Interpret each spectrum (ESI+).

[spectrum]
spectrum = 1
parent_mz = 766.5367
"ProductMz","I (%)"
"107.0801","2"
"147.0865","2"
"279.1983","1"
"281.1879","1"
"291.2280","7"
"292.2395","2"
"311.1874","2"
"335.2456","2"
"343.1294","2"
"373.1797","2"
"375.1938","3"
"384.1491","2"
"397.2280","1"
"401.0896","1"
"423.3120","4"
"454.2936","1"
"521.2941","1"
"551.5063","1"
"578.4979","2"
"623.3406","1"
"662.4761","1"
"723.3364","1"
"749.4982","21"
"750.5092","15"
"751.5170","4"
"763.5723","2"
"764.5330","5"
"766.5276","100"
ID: C39H76NO13+; most likely C39H72O13 as [M+NH4]+. No structure assigned. This scan alone may not settle the call. Confidence 0.76. Eluted at 1483 s.
Structure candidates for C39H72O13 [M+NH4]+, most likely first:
- CCCCCCCCCc1ccc(OCCOCCOCCOCCOCCOCCOCCOCCOCCOCCOCCOCCO)cc1 0.35
- CCCCC(CCCC)c1ccc(OCCOCCOCCOCCOCCOCCOCCOCCOCCOCCOCCOCCO)cc1 0.04
- CCCCCCC(C)(C)c1ccc(OCCOCCOCCOCCOCCOCCOCCOCCOCCOCCOCCOCCO)cc1 0.03
- not listed 0.58

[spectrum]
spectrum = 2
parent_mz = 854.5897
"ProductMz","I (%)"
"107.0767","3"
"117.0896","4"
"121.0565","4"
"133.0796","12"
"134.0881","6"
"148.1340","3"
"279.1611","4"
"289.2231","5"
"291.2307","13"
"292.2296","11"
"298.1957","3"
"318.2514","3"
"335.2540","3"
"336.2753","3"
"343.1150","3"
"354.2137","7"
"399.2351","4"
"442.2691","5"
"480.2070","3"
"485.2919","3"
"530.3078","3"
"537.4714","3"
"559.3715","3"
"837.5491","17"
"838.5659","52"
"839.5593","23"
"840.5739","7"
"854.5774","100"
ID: Neutral losses: NH3 to 837.5491. By mass alone: 148.1340 C7H18NO2+. Eluted at 1501 s.

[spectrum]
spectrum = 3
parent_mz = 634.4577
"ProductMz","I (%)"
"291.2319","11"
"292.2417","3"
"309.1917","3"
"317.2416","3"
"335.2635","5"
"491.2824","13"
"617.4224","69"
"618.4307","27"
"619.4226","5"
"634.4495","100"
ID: [M+NH4]+ of C33H60O10; best candidate, uncertain: Nonoxynol-9, CCCCCCCCCc1ccc(OCCOCCOCCOCCOCCOCCOCCOCCOCCO)cc1. Confidence 0.51. Eluted at 1501 s.
Structure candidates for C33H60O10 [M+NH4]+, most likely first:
- Nonoxynol-9, CCCCCCCCCc1ccc(OCCOCCOCCOCCOCCOCCOCCOCCOCCO)cc1 0.51
- CCC(C)CCC(CC)c1ccc(OCCOCCOCCOCCOCCOCCOCCOCCOCCO)cc1 0.08
- CCC(C)CC(C)(CC)c1ccc(OCCOCCOCCOCCOCCOCCOCCOCCOCCO)cc1 0.07
- CCCCCCC(C)(C)c1ccc(OCCOCCOCCOCCOCCOCCOCCOCCOCCO)cc1 0.03
- not listed 0.31

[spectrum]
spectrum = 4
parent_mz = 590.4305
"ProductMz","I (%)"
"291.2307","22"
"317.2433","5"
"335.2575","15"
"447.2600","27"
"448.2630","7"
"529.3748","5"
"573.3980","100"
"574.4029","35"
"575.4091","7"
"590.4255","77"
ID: Ion formula probably C31H60NO9+. Confidence 0.57. Eluted at 1510 s.
Structure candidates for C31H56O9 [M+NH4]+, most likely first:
- CCCCCCCCCc1ccc(OCCOCCOCCOCCOCCOCCOCCOCCO)cc1 0.13
- CCCCCCC(C)(C)c1ccc(OCCOCCOCCOCCOCCOCCOCCOCCO)cc1 0.07
- not listed 0.80

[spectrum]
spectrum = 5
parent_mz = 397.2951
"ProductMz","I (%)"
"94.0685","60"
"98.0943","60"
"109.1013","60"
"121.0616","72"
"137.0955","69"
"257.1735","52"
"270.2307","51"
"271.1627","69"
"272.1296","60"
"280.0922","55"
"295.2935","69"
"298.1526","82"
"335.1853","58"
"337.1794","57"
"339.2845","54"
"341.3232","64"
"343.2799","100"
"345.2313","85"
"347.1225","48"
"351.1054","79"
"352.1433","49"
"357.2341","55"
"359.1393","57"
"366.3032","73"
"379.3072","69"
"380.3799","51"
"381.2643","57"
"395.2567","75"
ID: By mass alone: 109.1013 C8H13+, 98.0943 C6H12N+. Eluted at 1530 s.

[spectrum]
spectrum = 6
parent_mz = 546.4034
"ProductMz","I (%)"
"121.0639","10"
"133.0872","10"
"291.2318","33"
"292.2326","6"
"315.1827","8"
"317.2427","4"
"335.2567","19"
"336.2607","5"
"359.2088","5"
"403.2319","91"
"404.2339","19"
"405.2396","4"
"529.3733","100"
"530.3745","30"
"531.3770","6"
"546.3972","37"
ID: C29H56NO8+; most likely C29H52O8 as [M+NH4]+. No structure assigned. Class: Benzene and substituted derivatives. Confidence 0.89. Eluted at 1533 s.
Structure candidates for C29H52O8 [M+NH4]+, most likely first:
- CCCCCCC(C)(C)c1ccc(OCCOCCOCCOCCOCCOCCOCCO)cc1 0.08
- CCCCCCCCCc1ccc(OCCOCCOCCOCCOCCOCCOCCO)cc1 0.05
- not listed 0.87

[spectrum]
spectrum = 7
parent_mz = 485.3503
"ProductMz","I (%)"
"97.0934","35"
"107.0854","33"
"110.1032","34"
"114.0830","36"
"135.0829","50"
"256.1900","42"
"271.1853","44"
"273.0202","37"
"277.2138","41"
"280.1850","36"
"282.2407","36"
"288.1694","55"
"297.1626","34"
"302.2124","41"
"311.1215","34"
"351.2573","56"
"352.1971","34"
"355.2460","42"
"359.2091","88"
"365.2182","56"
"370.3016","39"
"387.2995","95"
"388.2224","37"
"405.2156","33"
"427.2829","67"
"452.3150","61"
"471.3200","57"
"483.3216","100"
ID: Ion formula probably C27H49O7+. Another ion of the same compound would help confirm this. Some main peaks are unassigned, so the spectrum may be mixed. Eluted at 1540 s.

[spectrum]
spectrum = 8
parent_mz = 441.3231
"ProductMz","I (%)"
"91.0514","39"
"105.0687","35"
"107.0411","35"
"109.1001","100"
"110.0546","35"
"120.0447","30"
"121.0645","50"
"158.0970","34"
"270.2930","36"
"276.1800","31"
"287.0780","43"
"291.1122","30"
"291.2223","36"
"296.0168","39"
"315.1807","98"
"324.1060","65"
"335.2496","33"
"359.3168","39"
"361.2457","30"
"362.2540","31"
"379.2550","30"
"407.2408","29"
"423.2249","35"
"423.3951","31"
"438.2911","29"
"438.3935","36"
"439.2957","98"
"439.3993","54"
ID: Ion formula probably C25H45O6+. Another ion of the same compound would help confirm this. Some main peaks are unassigned, so the spectrum may be mixed. Eluted at 1543 s.

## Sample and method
Species: Streptomyces
Instrument: micrOTOF-Q II
Preparation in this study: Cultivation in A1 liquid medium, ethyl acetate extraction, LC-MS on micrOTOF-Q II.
Strain: BRB-033
Material: bacterial culture extract
Medium: A1 liquid medium
Method: micrOTOF-Q II
Extract: ethyl acetate
Study: Marine Bacteria from Sao / Brazil
Tags: Marine, Bacteria
Accession: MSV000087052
